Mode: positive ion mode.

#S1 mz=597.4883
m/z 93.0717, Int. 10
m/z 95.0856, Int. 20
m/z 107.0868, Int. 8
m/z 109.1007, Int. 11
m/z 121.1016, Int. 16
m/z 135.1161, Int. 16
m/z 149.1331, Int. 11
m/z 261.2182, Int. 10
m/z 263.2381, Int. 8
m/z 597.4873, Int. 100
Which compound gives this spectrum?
Ion C39H65O4+, likely [M+H-H2O]+ of C39H66O5; structure open. tR 673 s.
Peaks:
  95.0856 C7H11+
  109.1007 C8H13+
  121.1016 C9H13+
  135.1161 C10H15+
  149.1331 C11H17+
  597.4873 C39H65O4+ precursor

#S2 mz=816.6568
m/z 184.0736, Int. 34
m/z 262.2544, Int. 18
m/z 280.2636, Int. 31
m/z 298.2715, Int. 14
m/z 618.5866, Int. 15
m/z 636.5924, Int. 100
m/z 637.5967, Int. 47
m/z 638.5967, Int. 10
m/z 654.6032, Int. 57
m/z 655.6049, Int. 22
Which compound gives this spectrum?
Mass differences fit C6H10O5 to 654.6032, C6H12O6 to 636.5924. tR 683 s.

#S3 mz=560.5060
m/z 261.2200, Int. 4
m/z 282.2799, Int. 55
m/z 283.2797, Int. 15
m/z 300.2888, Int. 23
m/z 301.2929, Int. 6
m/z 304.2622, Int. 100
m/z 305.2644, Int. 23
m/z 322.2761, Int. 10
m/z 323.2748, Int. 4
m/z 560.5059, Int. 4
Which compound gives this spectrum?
Ion C36H66NO3+, likely [M+H]+ of C36H65NO3; structure open. tR 685 s.

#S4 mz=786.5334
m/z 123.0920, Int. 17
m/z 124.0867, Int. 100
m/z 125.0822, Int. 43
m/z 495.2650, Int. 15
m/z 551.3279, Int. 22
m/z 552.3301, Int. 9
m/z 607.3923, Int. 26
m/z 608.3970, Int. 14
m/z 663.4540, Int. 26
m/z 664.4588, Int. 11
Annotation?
By mass alone: 125.0822 C5H9N4+, 124.0867 C6H10N3+, 123.0920 C7H11N2+. tR 710 s.

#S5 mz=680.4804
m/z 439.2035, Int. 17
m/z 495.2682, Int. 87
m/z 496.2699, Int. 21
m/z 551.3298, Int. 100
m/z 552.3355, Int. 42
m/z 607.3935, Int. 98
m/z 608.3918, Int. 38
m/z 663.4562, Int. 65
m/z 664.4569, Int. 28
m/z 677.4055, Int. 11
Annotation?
[M+NH4]+ of C42H63O4P, probably Tris(2,4-di-tert-butylphenyl)phosphate, CC(C)(C)c1ccc(OP(=O)(Oc2ccc(C(C)(C)C)cc2C(C)(C)C)Oc2ccc(C(C)(C)C)cc2C(C)(C)C)c(C(C)(C)C)c1. tR 711 s.

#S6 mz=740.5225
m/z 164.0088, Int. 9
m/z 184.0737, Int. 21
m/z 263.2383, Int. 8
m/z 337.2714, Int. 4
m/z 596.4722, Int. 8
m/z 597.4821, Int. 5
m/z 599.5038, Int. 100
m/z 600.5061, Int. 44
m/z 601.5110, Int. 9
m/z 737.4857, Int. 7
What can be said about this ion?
Ion formula C41H75NO8P+; adduct and structure open. This scan alone may not settle the call. tR 713 s.
Peaks:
  184.0737 C5H15NO4P+
  599.5038 C39H67O4+

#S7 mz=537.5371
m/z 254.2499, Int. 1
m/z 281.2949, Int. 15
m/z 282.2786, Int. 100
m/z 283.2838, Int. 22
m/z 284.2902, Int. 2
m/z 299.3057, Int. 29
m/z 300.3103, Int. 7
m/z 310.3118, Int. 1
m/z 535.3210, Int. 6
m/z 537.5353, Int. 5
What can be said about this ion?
[M+H]+ of C34H68N2O2; a weak lead is N-[2-(hexadecanoylamino)ethyl]hexadecanamide, CCCCCCCCCCCCCCCC(=O)NCCNC(=O)CCCCCCCCCCCCCCC or something close to it. tR 715 s.
Peaks:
  281.2949 C18H37N2+
  282.2786 C18H36NO+
  299.3057 C18H39N2O+
  537.5353 C34H69N2O2+ precursor
Ranked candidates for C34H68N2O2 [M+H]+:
  N-[2-(hexadecanoylamino)ethyl]hexadecanamide, CCCCCCCCCCCCCCCC(=O)NCCNC(=O)CCCCCCCCCCCCCCC, p=0.68
  something else, p=0.32

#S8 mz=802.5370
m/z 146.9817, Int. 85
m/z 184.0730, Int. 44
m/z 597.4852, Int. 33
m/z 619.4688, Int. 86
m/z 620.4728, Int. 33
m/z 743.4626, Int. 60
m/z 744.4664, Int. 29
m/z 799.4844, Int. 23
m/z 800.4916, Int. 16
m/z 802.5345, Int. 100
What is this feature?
Ion C44H78NNaO8P+, likely [M+Na]+ of C44H78NO8P; structure open. tR 752 s.
Peaks:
  146.9817 C2H5NaO4P+
  743.4626 C41H69NaO8P+ (loss of C3H9N)
  802.5345 C44H78NNaO8P+ precursor

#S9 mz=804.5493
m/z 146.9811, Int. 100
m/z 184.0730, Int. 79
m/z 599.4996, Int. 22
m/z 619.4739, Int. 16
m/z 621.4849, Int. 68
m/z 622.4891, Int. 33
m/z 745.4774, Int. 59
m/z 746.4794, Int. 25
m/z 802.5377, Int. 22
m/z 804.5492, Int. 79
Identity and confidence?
Ion C44H80NNaO8P+, likely [M+Na]+ of C44H80NO8P; structure open. Likely class: Glycerophospholipids. tR 765 s.
Peaks:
  146.9811 C2H5NaO4P+
  599.4996 C37H68NaO4+
  619.4739 C41H63O4+
  745.4774 C41H71NaO8P+ (loss of C3H9N)
  804.5492 C44H80NNaO8P+ precursor

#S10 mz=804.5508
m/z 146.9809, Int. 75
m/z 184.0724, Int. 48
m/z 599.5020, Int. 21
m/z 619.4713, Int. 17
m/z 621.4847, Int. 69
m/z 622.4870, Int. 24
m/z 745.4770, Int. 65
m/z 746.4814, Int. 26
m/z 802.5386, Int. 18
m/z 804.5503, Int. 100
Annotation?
Ion C44H80NNaO8P+, likely [M+Na]+ of C44H80NO8P; structure open. tR 766 s.
Peaks:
  146.9809 C2H5NaO4P+
  745.4770 C41H71NaO8P+ (loss of C3H9N)
  804.5503 C44H80NNaO8P+ precursor

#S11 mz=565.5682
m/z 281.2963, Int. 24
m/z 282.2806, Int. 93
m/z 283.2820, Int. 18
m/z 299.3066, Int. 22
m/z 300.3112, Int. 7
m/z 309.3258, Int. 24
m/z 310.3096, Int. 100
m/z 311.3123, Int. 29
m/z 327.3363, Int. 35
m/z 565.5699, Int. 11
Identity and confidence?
[M+H]+ of C36H72N2O2; probably N-[2-(hexadecanoylamino)ethyl]octadecanamide, CCCCCCCCCCCCCCCCCC(=O)NCCNC(=O)CCCCCCCCCCCCCCC or a near isomer. tR 781 s.
Peaks:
  299.3066 C18H39N2O+
  309.3258 C20H41N2+
  310.3096 C20H40NO+
  327.3363 C20H43N2O+
  565.5699 C36H73N2O2+ precursor
Ranked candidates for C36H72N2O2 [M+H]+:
  N-[2-(hexadecanoylamino)ethyl]octadecanamide, CCCCCCCCCCCCCCCCCC(=O)NCCNC(=O)CCCCCCCCCCCCCCC, p=0.73
  something else, p=0.27

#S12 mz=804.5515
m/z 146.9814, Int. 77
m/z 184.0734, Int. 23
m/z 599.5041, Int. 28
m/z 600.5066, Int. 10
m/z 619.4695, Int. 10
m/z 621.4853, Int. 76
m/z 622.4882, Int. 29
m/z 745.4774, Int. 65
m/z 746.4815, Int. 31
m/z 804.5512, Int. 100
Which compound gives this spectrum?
Ion C44H80NNaO8P+, likely [M+Na]+ of C44H80NO8P; structure open. Likely class: Glycerophospholipids. tR 784 s.
Peaks:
  146.9814 C2H5NaO4P+
  599.5041 C39H67O4+
  745.4774 C41H71NaO8P+ (loss of C3H9N)
  804.5512 C44H80NNaO8P+ precursor

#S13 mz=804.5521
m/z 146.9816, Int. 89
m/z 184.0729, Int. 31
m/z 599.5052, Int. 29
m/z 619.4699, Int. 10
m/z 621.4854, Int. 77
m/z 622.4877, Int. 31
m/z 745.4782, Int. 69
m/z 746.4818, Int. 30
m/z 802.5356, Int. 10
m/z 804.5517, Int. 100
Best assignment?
Ion C44H80NNaO8P+, likely [M+Na]+ of C44H80NO8P; structure open. Likely class: Glycerophospholipids. tR 785 s.
Peaks:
  146.9816 C2H5NaO4P+
  599.5052 C39H67O4+
  745.4782 C41H71NaO8P+ (loss of C3H9N)
  804.5517 C44H80NNaO8P+ precursor

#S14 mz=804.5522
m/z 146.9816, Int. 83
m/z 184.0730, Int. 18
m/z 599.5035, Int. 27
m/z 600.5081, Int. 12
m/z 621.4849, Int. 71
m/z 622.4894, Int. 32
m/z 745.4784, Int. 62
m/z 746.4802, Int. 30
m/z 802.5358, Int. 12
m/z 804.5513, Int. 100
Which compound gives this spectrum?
Ion C44H80NNaO8P+, likely [M+Na]+ of C44H80NO8P; structure open. tR 791 s.
Peaks:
  146.9816 C2H5NaO4P+
  599.5035 C39H67O4+
  745.4784 C41H71NaO8P+ (loss of C3H9N)
  804.5513 C44H80NNaO8P+ precursor

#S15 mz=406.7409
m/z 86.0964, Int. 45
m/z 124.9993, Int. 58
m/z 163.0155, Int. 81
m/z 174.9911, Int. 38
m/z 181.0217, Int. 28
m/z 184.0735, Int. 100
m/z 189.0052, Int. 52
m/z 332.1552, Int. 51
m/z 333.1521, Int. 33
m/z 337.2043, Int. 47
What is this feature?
By mass alone: 86.0964 C5H12N+. tR 793 s.

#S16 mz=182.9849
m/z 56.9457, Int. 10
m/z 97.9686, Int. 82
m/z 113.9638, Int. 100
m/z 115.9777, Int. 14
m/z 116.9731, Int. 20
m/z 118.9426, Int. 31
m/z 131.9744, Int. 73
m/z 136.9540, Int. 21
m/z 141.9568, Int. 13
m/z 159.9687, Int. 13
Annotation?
Likely inorganic or metal-containing ion. tR 805 s.

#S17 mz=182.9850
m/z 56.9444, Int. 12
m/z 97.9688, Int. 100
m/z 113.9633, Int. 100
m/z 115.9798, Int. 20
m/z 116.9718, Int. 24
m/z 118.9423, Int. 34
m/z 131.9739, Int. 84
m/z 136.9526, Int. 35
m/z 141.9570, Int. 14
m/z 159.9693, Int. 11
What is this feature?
Likely inorganic or metal-containing ion. tR 808 s.

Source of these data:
Source given for the study: food metagenome
Acquired on: maXis
Preparation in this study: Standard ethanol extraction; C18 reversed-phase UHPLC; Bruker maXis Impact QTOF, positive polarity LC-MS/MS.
Extract: ethanol
Method: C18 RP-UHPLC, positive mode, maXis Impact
Dataset: GFOP - Food - Plate11 grain nut
Keywords: Global FoodOmics, GFOP, food, grain, nut, metabolome
